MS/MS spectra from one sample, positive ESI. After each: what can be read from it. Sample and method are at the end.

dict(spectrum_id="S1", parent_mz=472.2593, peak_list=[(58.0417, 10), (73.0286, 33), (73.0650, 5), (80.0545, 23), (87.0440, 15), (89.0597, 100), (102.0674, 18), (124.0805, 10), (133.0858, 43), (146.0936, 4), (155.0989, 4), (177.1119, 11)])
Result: Low-mass fragments fit 133.0858 C6H13O3+, 89.0597 C4H9O2+, 87.0440 C4H7O2+, 73.0286 C3H5O2+. Formula: undetermined. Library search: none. Retention 3.5 min.

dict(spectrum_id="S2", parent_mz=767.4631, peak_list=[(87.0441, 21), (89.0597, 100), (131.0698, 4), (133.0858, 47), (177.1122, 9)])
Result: [M+H]+ of C34H70O18, probably HO-PEG17-OH, OCCOCCOCCOCCOCCOCCOCCOCCOCCOCCOCCOCCOCCOCCOCCOCCOCCO. Estimated probability 0.80. Retention 3.6 min.
Peak assignments: 87.0441 C4H7O2+; 89.0597 C4H9O2+; 131.0698 C6H11O3+; 133.0858 C6H13O3+; 177.1122 C8H17O4+
Ranked candidates for C34H70O18 [M+H]+: HO-PEG17-OH, OCCOCCOCCOCCOCCOCCOCCOCCOCCOCCOCCOCCOCCOCCOCCOCCOCCO (0.80); other (0.20)

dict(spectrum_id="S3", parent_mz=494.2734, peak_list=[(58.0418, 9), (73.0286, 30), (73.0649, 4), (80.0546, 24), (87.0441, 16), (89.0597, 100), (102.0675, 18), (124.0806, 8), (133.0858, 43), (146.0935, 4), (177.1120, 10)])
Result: Low-mass fragments fit 133.0858 C6H13O3+, 89.0597 C4H9O2+, 87.0441 C4H7O2+, 73.0286 C3H5O2+. Formula candidates: C26H40NO8+, score 0.33. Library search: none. Retention 3.6 min.

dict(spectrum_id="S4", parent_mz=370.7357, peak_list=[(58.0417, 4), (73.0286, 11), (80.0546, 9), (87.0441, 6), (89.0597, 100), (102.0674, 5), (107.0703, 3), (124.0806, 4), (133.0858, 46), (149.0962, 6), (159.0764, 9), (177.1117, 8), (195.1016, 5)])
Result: Low-mass fragments fit 159.0764 C6H11N2O3+, 149.0962 C10H13O+, 133.0858 C6H13O3+, 89.0597 C4H9O2+, 87.0441 C4H7O2+, 73.0286 C3H5O2+. Formula: undetermined. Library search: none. Retention 3.7 min.

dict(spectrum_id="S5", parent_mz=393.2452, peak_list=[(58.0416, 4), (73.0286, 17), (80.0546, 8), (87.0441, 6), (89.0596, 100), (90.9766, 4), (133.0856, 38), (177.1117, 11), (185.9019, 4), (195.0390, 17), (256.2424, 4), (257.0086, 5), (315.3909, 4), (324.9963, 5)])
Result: Low-mass fragments fit 133.0856 C6H13O3+, 89.0596 C4H9O2+, 87.0441 C4H7O2+, 73.0286 C3H5O2+. Formula: undetermined. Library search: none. Retention 3.7 min.

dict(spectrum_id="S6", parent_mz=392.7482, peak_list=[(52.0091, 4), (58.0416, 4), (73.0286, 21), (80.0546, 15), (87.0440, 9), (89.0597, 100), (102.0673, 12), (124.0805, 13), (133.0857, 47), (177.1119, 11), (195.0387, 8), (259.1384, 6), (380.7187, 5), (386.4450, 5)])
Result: Low-mass fragments fit 133.0857 C6H13O3+, 89.0597 C4H9O2+, 87.0440 C4H7O2+, 73.0286 C3H5O2+. Formula: undetermined. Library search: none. Retention 3.7 min.

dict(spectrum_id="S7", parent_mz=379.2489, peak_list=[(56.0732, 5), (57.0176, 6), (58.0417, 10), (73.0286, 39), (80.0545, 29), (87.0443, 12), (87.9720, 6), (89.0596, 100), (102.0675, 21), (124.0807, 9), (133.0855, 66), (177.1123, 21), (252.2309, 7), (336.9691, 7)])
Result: Tentative composition C22H35O5+. This scan alone may not settle the call. Estimated probability 0.68. Retention 3.7 min.
Peak assignments: 73.0286 C3H5O2+; 87.0443 C4H7O2+

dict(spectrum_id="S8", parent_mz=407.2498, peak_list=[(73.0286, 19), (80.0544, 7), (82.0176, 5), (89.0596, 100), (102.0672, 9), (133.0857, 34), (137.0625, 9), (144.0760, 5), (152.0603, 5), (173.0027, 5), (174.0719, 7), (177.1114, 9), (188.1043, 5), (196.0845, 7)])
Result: Low-mass fragments fit 144.0760 C5H10N3O2+, 133.0857 C6H13O3+, 89.0596 C4H9O2+, 73.0286 C3H5O2+. Formula candidates: C17H35N4O7+, score 0.09. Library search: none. Retention 3.7 min.

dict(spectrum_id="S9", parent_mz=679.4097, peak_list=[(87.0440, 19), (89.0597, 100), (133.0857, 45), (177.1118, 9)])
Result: [M+H]+ of C30H62O16, probably HO-PEG15-OH, OCCOCCOCCOCCOCCOCCOCCOCCOCCOCCOCCOCCOCCOCCOCCO. Likely class: Organooxygen compounds. Estimated probability 0.86. Retention 3.8 min.
Peak assignments: 87.0440 C4H7O2+; 89.0597 C4H9O2+; 133.0857 C6H13O3+; 177.1118 C8H17O4+
Ranked candidates for C30H62O16 [M+H]+: HO-PEG15-OH, OCCOCCOCCOCCOCCOCCOCCOCCOCCOCCOCCOCCOCCOCCOCCO (0.86); other (0.14)

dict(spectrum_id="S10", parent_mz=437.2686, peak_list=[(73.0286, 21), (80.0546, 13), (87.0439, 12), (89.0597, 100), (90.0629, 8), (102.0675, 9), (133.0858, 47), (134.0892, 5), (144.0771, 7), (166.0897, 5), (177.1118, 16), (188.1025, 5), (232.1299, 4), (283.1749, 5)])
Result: Low-mass fragments fit 133.0858 C6H13O3+, 89.0597 C4H9O2+, 87.0439 C4H7O2+, 73.0286 C3H5O2+. Formula: undetermined. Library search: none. Retention 3.8 min.

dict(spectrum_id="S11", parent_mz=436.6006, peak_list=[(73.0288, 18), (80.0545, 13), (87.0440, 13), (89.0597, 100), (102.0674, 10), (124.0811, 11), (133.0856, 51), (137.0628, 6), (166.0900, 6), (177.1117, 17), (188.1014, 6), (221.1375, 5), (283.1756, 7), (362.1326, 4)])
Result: Low-mass fragments fit 89.0597 C4H9O2+, 87.0440 C4H7O2+, 73.0288 C3H5O2+. Formula: undetermined. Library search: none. Retention 3.8 min.

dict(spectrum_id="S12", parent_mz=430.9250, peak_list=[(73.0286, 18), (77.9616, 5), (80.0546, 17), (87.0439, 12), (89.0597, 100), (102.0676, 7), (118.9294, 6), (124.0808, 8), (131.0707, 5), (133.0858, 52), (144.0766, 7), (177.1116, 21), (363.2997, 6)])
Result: Low-mass fragments fit 144.0766 C5H10N3O2+, 133.0858 C6H13O3+, 131.0707 C6H11O3+, 89.0597 C4H9O2+, 87.0439 C4H7O2+, 73.0286 C3H5O2+. Formula: undetermined. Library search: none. Retention 3.8 min.

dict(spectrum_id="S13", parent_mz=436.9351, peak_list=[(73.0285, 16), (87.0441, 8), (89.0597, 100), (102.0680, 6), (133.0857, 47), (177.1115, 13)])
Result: Low-mass fragments fit 133.0857 C6H13O3+, 89.0597 C4H9O2+, 87.0441 C4H7O2+, 73.0285 C3H5O2+. Formula: undetermined. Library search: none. Retention 3.8 min.

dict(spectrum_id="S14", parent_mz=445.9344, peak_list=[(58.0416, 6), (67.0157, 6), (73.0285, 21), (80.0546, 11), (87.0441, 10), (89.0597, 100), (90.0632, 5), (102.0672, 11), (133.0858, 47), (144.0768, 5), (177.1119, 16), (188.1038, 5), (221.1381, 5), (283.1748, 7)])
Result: Low-mass fragments fit 144.0768 C5H10N3O2+, 133.0858 C6H13O3+, 89.0597 C4H9O2+, 87.0441 C4H7O2+, 73.0285 C3H5O2+. Formula: undetermined. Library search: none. Retention 3.9 min.

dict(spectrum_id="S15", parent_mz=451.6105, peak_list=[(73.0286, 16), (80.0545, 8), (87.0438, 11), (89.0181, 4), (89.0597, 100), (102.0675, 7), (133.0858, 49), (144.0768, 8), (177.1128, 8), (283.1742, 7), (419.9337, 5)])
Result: Low-mass fragments fit 144.0768 C5H10N3O2+, 133.0858 C6H13O3+, 89.0597 C4H9O2+, 87.0438 C4H7O2+, 73.0286 C3H5O2+. Formula: undetermined. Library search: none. Retention 3.9 min.

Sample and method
Source given for the study: environmental samples
Acquired on: Q Exactive
Run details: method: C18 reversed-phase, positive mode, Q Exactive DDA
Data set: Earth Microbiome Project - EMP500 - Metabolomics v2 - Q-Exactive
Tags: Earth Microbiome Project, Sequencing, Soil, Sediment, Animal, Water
